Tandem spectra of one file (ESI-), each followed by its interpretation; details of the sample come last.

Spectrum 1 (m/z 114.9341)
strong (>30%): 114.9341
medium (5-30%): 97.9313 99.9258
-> Reads as inorganic or metal-containing ion. This scan alone may not settle the call.

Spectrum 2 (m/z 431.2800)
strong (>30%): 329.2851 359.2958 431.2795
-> Ion formula probably C26H39O5-.
Annotated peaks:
- 329.2851 C23H37O- (loss of C3H2O4)
- 359.2958 C24H39O2- (loss of C2O3)
- 431.2795 precursor

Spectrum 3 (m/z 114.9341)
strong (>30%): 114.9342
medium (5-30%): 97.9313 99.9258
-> Reads as inorganic or metal-containing ion. This scan alone may not settle the call.

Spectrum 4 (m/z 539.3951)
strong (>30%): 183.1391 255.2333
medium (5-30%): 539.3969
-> Ion formula probably C31H55O7-.
Annotated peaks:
- 183.1391 C11H19O2-
- 255.2333 C16H31O2-
- 539.3969 precursor

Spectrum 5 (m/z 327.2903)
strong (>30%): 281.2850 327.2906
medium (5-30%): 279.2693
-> The ion is C20H39O3-. Likely class: Fatty Acyls.
Annotated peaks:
- 279.2693 C19H35O- (loss of CH4O2)
- 281.2850 C19H37O- (loss of CH2O2)
- 327.2906 precursor

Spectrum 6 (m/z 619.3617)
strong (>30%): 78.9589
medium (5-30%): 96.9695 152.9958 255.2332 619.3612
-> A weak lead: PA 28:2;O2, C31H57O10P, [M-H]-.
Annotated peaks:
- 78.9589 O3P-
- 96.9695 H2O4P-
- 152.9958 C3H6O5P-
- 255.2332 C16H31O2-
- 619.3612 precursor

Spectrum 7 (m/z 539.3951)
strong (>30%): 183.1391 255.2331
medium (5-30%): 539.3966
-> Ion formula probably C31H55O7-.
Annotated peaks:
- 183.1391 C11H19O2-
- 255.2331 C16H31O2-
- 539.3966 precursor

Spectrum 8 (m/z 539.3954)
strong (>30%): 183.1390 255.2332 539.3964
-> Ion formula probably C31H55O7-.
Annotated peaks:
- 183.1390 C11H19O2-
- 255.2332 C16H31O2-
- 539.3964 precursor

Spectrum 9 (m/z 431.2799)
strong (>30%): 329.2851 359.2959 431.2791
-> Ion formula probably C26H39O5-.
Annotated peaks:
- 329.2851 C23H37O- (loss of C3H2O4)
- 359.2959 C24H39O2- (loss of C2O3)
- 431.2791 precursor

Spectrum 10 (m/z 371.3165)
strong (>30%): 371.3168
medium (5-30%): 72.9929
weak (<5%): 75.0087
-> The ion is C22H43O4-.
Annotated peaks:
- 72.9929 C2HO3-
- 75.0087 C2H3O3-
- 371.3168 precursor

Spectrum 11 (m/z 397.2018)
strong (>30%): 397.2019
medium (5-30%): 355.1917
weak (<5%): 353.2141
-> Likely formula C24H30O5 ([M-H]-, ion C24H29O5-).
Annotated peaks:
- 355.1917 C22H27O4- (loss of C2H2O)
- 397.2019 precursor

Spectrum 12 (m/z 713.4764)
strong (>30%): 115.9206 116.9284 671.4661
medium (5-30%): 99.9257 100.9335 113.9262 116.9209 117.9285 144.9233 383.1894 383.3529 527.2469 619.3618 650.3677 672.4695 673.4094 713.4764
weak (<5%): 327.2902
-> Ion formula probably C39H70O9P-. This scan alone may not settle the call. Some main peaks are unassigned, so the spectrum may be mixed.

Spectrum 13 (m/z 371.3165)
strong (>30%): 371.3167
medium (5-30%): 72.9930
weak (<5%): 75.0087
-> The ion is C22H43O4-.
Annotated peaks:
- 72.9930 C2HO3-
- 75.0087 C2H3O3-
- 371.3167 precursor

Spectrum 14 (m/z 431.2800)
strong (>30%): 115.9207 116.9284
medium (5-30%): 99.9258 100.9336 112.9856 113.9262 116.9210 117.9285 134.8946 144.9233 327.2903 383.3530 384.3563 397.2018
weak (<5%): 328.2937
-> The ion is C26H39O5-. This scan alone may not settle the call. Some main peaks are unassigned, so the spectrum may be mixed.

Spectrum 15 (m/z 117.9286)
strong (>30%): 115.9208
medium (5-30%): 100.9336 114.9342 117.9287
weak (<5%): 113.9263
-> Reads as inorganic or metal-containing ion.

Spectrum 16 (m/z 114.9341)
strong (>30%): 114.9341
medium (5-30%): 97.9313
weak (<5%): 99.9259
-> Reads as inorganic or metal-containing ion. This scan alone may not settle the call.

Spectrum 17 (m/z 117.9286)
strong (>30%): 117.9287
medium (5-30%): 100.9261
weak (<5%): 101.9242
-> Reads as inorganic or metal-containing ion. This scan alone may not settle the call.

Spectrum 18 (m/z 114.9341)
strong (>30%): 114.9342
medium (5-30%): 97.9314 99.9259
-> Reads as inorganic or metal-containing ion. This scan alone may not settle the call.

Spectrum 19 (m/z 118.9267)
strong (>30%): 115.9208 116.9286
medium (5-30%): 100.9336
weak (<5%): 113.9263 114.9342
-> Reads as inorganic or metal-containing ion.

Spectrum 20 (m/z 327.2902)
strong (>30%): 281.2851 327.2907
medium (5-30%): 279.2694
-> The ion is C20H39O3-. Likely class: Fatty Acyls.
Annotated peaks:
- 279.2694 C19H35O- (loss of CH4O2)
- 281.2851 C19H37O- (loss of CH2O2)
- 327.2907 precursor

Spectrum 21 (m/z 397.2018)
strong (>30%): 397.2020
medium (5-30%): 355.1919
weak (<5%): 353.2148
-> Likely formula C24H30O5 ([M-H]-, ion C24H29O5-).
Annotated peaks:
- 355.1919 C22H27O4- (loss of C2H2O)
- 397.2020 precursor

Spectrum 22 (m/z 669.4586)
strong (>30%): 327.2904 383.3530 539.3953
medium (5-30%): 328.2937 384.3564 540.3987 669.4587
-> Ion formula probably C37H65O10-.
Annotated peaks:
- 327.2904 C20H39O3-
- 383.3530 C24H47O3-
- 539.3953 C31H55O7- (loss of C6H10O3)
- 669.4587 precursor

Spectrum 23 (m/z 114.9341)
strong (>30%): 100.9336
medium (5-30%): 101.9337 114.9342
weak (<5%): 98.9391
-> Reads as inorganic or metal-containing ion.

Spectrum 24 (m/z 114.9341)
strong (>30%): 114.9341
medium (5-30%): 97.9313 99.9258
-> Reads as inorganic or metal-containing ion. This scan alone may not settle the call.

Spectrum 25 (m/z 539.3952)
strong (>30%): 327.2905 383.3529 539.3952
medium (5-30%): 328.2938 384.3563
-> Ion formula probably C31H55O7-.
Annotated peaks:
- 327.2905 C20H39O3-
- 383.3529 C24H47O3- (loss of C7H8O4)
- 539.3952 precursor
